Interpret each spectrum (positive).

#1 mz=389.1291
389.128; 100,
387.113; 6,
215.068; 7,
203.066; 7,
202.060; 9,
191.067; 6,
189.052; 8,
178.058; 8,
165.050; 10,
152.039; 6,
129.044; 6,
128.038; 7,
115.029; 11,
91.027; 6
Low-mass fragments fit 129.044 C8H5N2+. RT = 4.8 min

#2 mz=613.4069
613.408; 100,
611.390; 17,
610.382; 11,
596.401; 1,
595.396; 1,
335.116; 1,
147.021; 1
Formula candidates: C32H57N2O9+ (score 0.40, explains 92%). RT = 4.1 min

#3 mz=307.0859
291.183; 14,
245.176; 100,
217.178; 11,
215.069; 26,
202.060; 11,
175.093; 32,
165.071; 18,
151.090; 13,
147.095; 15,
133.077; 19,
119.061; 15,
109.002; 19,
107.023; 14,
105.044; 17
Low-mass fragments fit 119.061 C7H7N2+, 105.044 C6H5N2+. RT = 4.6 min

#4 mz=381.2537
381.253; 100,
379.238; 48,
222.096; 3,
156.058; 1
Ion formula probably C24H33N2O2+. A better scan would help confirm this. RT = 3.6 min

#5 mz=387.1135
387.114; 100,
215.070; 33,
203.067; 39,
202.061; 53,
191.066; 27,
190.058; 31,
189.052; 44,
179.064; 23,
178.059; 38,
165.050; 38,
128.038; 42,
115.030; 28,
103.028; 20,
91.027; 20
No annotation. RT = 4.8 min

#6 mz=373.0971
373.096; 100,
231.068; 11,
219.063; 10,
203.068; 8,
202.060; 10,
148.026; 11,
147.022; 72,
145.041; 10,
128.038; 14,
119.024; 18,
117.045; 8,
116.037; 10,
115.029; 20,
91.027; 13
Low-mass fragments fit 117.045 C7H5N2+. RT = 4.8 min

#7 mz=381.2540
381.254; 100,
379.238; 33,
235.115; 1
Ion formula probably C24H33N2O2+. RT = 3.7 min

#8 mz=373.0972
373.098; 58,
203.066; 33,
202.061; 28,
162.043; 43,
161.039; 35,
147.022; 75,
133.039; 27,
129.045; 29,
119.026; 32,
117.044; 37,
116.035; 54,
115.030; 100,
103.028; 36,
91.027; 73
Low-mass fragments fit 129.045 C8H5N2+, 117.044 C7H5N2+, 116.035 C4H6NO3+. RT = 4.8 min

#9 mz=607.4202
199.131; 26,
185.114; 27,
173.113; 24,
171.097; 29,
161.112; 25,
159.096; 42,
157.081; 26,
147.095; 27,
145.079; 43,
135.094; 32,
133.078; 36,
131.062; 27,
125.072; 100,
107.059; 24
No annotation. RT = 3.8 min

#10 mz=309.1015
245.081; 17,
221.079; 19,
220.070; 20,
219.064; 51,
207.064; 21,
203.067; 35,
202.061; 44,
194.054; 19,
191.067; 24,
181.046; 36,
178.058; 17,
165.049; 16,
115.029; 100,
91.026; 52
Not annotated. RT = 4.3 min

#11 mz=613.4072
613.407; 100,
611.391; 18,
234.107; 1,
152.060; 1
Ion formula probably C35H58NaO7+. RT = 3.9 min

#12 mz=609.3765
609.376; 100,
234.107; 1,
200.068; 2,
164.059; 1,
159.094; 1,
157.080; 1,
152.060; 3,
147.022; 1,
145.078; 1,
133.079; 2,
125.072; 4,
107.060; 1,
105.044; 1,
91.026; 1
Low-mass fragments fit 125.072 C6H9N2O+, 107.060 C6H7N2+, 105.044 C6H5N2+. RT = 4.1 min

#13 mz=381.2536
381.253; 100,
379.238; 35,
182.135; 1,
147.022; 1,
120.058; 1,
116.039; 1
Ion formula probably C24H33N2O2+. RT = 3.7 min

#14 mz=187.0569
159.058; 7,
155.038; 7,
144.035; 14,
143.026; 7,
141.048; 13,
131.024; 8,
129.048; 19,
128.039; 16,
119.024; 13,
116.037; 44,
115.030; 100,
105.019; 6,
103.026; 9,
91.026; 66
Low-mass fragments fit 105.019 C3H5O4+. RT = 3.8 min

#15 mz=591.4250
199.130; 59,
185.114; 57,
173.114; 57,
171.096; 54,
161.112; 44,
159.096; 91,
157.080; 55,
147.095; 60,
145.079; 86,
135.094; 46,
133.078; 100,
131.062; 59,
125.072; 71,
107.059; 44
No confident match or formula. RT = 4.2 min

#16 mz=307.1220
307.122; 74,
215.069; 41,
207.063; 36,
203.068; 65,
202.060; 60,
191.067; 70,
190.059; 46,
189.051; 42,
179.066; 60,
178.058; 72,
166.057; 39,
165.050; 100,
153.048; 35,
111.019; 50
Low-mass fragments fit 111.019 C4H3N2O2+. RT = 4.8 min

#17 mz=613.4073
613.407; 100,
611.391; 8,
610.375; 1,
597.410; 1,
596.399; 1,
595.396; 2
Formula candidates: C44H53O2+ (score 0.38, explains 86%). Precursor loses H2O to 595.396. RT = 4.2 min

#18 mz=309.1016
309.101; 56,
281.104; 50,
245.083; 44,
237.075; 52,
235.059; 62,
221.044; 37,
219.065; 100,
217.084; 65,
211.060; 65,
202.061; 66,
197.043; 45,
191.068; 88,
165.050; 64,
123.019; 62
Low-mass fragments fit 123.019 C5H3N2O2+. RT = 3.9 min

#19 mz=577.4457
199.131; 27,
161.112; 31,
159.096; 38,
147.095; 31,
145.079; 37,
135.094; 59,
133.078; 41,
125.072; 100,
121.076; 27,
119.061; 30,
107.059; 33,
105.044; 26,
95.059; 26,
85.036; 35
Low-mass fragments fit 121.076 C7H9N2+, 119.061 C7H7N2+, 105.044 C6H5N2+. RT = 4.2 min

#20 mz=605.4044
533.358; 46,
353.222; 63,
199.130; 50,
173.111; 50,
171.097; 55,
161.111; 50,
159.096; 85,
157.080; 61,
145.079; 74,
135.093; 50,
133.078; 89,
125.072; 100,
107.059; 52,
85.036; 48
Low-mass fragments fit 125.072 C6H9N2O+, 107.059 C6H7N2+. RT = 3.8 min

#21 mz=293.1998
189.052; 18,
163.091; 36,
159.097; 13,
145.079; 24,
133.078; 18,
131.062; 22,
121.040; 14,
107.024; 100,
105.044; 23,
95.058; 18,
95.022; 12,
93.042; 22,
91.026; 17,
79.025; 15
Low-mass fragments fit 105.044 C6H5N2+. RT = 4.4 min

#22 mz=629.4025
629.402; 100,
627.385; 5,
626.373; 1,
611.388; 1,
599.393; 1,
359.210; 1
Precursor loses H2O to 611.388, CH2O to 599.393. RT = 3.6 min

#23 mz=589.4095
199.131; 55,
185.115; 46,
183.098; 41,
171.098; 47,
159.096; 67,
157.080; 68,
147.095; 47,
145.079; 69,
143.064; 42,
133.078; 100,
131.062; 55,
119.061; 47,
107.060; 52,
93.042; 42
Low-mass fragments fit 119.061 C7H7N2+, 107.060 C6H7N2+. RT = 3.9 min

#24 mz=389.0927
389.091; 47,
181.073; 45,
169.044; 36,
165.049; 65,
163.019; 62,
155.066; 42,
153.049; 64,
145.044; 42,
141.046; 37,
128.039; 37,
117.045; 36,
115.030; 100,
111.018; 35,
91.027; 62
Low-mass fragments fit 117.045 C7H5N2+. RT = 4.6 min

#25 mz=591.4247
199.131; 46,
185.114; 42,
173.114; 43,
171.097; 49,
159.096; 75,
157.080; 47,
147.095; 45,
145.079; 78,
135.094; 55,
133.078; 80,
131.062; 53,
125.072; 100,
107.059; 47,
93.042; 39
Not annotated. RT = 3.9 min

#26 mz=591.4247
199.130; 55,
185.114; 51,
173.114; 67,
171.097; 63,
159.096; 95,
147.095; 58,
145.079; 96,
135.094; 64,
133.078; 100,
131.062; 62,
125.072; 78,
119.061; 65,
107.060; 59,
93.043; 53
Low-mass fragments fit 119.061 C7H7N2+, 107.060 C6H7N2+. RT = 3.9 min

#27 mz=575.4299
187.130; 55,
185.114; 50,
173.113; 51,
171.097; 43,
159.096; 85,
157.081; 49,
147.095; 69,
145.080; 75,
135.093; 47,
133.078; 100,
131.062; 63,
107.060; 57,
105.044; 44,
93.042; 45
Low-mass fragments fit 107.060 C6H7N2+. RT = 4.3 min

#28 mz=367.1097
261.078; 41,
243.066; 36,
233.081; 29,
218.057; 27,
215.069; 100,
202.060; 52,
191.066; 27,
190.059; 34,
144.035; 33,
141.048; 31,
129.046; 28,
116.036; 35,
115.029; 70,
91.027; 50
No confident match or formula. RT = 4.6 min

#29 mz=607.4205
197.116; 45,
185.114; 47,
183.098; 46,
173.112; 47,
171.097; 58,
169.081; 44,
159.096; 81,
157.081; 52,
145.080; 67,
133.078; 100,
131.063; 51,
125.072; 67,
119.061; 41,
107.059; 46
Low-mass fragments fit 119.061 C7H7N2+. RT = 3.8 min

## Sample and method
Sample origin: Fistulina hepatica
Mass spectrometer: impact HD
Extract: methanol
Setting: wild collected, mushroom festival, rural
Material: mushroom fruiting body tissue
Project: Mount Pisgah Mushrooms 2019 Samples
Repository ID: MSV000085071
